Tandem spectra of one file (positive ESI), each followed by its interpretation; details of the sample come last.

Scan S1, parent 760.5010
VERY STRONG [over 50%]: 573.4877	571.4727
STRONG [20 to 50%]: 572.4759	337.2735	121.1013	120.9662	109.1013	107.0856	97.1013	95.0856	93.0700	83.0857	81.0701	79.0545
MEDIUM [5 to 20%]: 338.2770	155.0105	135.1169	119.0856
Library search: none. No confident formula. By mass alone: 135.1169 C10H15+, 119.0856 C9H11+, 109.1013 C8H13+, 107.0856 C8H11+, 97.1013 C7H13+, 95.0856 C7H11+, 93.0700 C7H9+, 83.0857 C6H11+, 81.0701 C6H9+, 79.0545 C6H7+. Retention 5.2 min.

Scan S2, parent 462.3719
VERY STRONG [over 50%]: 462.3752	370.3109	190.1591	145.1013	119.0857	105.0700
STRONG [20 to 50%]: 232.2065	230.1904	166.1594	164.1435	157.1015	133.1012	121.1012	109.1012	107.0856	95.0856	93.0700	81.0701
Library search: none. Tentative formulas, best first: C32H48NO+ (score 0.66, explains 100%); C25H53NO4P+ (score 0.19, explains 94%); C27H48N3O3+ (score 0.12, explains 100%). The first would be C32H47NO as [M+H]+. Assuming C32H48NO+: fragments: 370.3109 C25H40NO+, 232.2065 C16H26N+, 230.1904 C16H24N+, 190.1591 C13H20N+, 166.1594 C11H20N+, 164.1435 C11H18N+, 157.1015 C12H13+, 145.1013 C11H13+, 133.1012 C10H13+, 119.0857 C9H11+, 109.1012 C8H13+, 107.0856 C8H11+, 105.0700 C8H9+, 95.0856 C7H11+, 93.0700 C7H9+, 81.0701 C6H9+. Retention 5.2 min.

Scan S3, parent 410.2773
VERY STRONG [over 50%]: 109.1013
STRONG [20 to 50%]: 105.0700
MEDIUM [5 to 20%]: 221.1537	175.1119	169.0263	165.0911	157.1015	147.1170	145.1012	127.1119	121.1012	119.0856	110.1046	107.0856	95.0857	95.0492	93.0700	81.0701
Best ion formula, uncertain: C27H37O3+. What was isolated is the M+1 isotope of that ion. Retention 5.4 min.

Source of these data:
Organism: Zea mays
MS platform: Q-Exactive
Preparation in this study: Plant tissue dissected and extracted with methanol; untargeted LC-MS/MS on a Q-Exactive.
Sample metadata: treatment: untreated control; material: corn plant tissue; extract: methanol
Title: Corn-Bacillus Interaction V
Accession: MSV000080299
